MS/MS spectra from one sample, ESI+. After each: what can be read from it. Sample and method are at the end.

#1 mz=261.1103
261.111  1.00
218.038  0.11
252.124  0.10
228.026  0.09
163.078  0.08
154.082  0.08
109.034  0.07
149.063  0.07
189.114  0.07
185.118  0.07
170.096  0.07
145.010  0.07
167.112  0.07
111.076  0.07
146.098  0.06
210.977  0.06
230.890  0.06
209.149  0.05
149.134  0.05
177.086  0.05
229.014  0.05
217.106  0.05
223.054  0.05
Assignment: Ion formula C13H18NaO4+; adduct and structure open. Another ion of the same compound would help confirm this. Elutes at 9.9 min.

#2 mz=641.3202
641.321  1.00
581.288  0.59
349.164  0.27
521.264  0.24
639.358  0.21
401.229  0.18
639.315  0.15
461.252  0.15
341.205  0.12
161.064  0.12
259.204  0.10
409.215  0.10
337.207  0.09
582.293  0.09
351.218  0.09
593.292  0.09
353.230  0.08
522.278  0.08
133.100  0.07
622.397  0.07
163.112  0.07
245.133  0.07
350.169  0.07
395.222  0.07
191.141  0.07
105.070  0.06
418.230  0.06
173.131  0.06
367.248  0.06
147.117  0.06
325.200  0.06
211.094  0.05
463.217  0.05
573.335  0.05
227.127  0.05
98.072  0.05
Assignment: Losses from the precursor: C6H12O6 to 461.252. No confident formula. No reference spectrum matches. Elutes at 10.3 min.

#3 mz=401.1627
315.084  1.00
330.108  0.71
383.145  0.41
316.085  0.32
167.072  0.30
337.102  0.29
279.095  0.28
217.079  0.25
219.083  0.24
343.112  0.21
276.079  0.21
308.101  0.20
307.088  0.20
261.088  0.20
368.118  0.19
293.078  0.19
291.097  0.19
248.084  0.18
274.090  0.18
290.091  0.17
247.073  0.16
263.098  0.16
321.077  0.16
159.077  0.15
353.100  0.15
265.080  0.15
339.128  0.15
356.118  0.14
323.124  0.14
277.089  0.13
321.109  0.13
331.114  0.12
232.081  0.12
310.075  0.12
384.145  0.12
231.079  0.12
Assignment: Tentative composition C22H25O7+. This scan alone may not settle the call. Some main peaks are unassigned, so the spectrum may be mixed. Elutes at 9.4 min.

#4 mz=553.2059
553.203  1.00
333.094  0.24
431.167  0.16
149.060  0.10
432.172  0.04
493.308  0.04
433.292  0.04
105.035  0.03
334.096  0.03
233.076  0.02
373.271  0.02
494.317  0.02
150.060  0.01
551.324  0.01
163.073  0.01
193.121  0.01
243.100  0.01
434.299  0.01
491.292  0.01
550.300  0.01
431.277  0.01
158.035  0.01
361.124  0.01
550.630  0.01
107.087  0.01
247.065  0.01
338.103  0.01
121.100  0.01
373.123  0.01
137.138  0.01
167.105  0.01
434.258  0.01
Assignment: Ion C28H34NaO10+, likely [M+Na]+ of C28H34O10; structure open. Elutes at 11.0 min.
Possible structures for C28H34O10 [M+Na]+ (probability): 7% bis[2-(2-benzoyloxyethoxy)ethyl] hexanedioate, O=C(CCCCC(=O)OCCOCCOC(=O)c1ccccc1)OCCOCCOC(=O)c1ccccc1; 4% O=C(CCC(=O)OCCOCCOC(=O)c1ccccc1)OCCCOCCCOC(=O)c1ccccc1 (in silico); 89% not listed
Fragment ions: 553.203 = C28H34NaO10+ (precursor); 233.076 = C11H14NaO4+; 163.073 = C8H12NaO2+; 149.060 = C9H9O2+; 105.035 = C7H5O+

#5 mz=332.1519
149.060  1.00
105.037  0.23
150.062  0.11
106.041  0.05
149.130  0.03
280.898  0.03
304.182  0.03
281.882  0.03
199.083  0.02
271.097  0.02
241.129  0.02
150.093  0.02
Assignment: [M+NH4]+ of C18H18O5; best candidate, uncertain: Diethylene glycol dibenzoate, O=C(OCCOCCOC(=O)c1ccccc1)c1ccccc1. Elutes at 2.2 min.
Possible structures for C18H18O5 [M+NH4]+ (probability): 55% Diethylene glycol dibenzoate, O=C(OCCOCCOC(=O)c1ccccc1)c1ccccc1; 45% not listed
Fragment ions: 149.060 = C9H9O2+

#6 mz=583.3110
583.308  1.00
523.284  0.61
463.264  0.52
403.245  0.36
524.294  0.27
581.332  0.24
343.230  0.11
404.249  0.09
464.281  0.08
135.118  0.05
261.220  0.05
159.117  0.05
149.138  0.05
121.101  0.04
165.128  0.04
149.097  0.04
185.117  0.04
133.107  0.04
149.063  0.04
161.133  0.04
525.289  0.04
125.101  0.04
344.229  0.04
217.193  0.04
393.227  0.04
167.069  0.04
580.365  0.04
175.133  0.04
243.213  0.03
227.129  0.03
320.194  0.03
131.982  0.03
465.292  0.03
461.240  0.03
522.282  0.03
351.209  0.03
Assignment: Losses from the precursor: C6H12O6 to 403.245. Small ions: 149.138 C5H17N4O+, 135.118 C10H15+. No confident formula. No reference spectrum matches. Elutes at 10.5 min.

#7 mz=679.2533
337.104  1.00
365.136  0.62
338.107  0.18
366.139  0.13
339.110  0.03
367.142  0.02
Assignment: Formula candidates: C40H39O10+ (score 0.14, explains 100%). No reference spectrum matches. Elutes at 11.1 min.

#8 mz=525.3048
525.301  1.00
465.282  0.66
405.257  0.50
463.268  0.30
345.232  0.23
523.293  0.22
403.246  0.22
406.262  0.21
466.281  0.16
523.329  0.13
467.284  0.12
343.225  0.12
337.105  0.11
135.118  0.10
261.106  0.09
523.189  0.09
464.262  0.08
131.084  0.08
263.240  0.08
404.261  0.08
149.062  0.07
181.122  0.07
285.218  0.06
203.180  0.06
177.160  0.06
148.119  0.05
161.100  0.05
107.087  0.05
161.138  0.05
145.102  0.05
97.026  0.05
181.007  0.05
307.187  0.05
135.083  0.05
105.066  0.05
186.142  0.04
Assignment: Losses from the precursor: C2H4O2 to 465.282. Small ions: 135.118 C10H15+, 107.087 C8H11+. No confident formula. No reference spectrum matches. Elutes at 10.9 min.

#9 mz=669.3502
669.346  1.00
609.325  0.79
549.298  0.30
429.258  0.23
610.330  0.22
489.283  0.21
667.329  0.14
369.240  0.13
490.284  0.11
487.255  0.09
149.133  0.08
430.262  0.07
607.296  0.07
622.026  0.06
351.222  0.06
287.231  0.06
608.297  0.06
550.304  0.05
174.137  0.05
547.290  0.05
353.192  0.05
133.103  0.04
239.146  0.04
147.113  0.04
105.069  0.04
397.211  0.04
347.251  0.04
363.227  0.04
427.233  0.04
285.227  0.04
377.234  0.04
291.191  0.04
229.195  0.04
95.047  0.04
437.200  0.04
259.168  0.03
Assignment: Losses from the precursor: C2H4O2 to 609.325, C6H12O6 to 489.283. Small ions: 149.133 C11H17+. No confident formula. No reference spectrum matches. Elutes at 10.6 min.

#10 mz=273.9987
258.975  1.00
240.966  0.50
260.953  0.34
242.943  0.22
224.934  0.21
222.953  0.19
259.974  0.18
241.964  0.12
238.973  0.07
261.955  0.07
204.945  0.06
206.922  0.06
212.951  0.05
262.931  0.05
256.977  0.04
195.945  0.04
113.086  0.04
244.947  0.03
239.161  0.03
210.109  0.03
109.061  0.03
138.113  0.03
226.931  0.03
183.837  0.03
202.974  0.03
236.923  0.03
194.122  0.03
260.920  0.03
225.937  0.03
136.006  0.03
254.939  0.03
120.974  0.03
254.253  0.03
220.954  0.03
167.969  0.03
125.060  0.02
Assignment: Reads as inorganic or metal-containing ion. Elutes at 7.8 min.

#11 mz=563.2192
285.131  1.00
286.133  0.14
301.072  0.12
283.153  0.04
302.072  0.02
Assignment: Formula candidates: C22H35N4O13+ (score 0.12, explains 100%). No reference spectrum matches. Elutes at 8.9 min.

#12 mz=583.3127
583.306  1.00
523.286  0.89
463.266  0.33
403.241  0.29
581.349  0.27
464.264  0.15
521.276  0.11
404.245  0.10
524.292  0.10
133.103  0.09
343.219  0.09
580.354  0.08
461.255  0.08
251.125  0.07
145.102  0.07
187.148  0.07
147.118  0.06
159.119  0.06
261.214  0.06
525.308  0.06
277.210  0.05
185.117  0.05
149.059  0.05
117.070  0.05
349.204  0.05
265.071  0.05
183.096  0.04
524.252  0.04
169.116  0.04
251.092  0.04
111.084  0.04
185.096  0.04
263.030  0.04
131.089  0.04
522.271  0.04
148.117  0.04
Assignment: Tentative composition C30H47O11+. Elutes at 10.6 min.
Fragment ions: 583.306 = C30H47O11+ (precursor); 525.308 = C28H45O9+ (loss of C2H2O2); 523.286 = C28H43O9+ (loss of C2H4O2); 521.276 = C28H41O9+ (loss of C2H6O2); 463.266 = C26H39O7+; 461.255 = C26H37O7+; 349.204 = C20H29O5+; 265.071 = C13H13O6+; 251.125 = C14H19O4+; 251.092 = C13H15O5+; 187.148 = C14H19+; 185.117 = C10H17O3+; 185.096 = C13H13O+; 149.059 = C9H9O2+; 147.118 = C11H15+; 145.102 = C11H13+; 133.103 = C10H13+; 117.070 = C9H9+

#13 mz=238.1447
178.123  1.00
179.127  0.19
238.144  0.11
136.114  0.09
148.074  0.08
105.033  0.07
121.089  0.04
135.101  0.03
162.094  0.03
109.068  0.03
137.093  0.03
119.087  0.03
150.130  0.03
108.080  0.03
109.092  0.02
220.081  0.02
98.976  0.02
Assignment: Ion C13H20NO3+, likely [M+H]+ of C13H19NO3; structure open. Elutes at 10.3 min.
Fragment ions: 238.144 = C13H20NO3+ (precursor); 178.123 = C11H16NO+ (loss of C2H4O2); 136.114 = C9H14N+; 105.033 = C7H5O+

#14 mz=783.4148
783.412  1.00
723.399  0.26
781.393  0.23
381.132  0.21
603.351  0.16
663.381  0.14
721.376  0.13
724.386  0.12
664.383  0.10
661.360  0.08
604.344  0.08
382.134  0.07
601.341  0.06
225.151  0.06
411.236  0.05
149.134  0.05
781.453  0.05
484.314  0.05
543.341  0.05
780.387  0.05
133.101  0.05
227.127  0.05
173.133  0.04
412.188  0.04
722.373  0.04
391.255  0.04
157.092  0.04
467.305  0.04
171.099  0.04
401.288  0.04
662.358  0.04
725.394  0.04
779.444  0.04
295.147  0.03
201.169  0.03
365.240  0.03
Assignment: Losses from the precursor: C2H4O2 to 723.399, C6H12O6 to 603.351. Small ions: 149.134 C11H17+. No confident formula. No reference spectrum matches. Elutes at 10.9 min.

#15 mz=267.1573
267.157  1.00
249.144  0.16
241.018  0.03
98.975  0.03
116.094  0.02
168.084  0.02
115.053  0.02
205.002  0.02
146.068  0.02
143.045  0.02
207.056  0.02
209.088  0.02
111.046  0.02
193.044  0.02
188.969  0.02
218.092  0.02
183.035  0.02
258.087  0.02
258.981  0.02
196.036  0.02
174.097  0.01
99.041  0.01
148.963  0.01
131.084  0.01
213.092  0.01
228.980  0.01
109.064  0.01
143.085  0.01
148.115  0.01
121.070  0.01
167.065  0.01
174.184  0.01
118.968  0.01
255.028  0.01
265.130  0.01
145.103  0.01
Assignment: Tentative composition C15H23O4+. This scan alone may not settle the call. Elutes at 8.9 min.

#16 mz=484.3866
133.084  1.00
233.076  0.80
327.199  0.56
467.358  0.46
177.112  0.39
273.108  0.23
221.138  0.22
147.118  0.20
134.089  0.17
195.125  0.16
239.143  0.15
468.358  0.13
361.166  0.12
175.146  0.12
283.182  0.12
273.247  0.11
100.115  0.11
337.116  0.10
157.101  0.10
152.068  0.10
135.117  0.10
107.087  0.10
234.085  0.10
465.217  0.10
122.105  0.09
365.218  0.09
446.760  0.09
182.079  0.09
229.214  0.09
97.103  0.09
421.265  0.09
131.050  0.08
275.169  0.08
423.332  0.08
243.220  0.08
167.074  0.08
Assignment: Losses from the precursor: NH3 to 467.358. Small ions: 107.087 C8H11+. No confident formula. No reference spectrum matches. Elutes at 11.1 min.

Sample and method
Species named by the depositors: Colostethus panamansis
MS platform: maXis
Study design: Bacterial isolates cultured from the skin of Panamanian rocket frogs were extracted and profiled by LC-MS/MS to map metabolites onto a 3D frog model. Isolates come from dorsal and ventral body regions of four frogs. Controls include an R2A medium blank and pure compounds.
Run details: setting: dorsal skin; extract: ethyl acetate; medium: R2A broth
Title: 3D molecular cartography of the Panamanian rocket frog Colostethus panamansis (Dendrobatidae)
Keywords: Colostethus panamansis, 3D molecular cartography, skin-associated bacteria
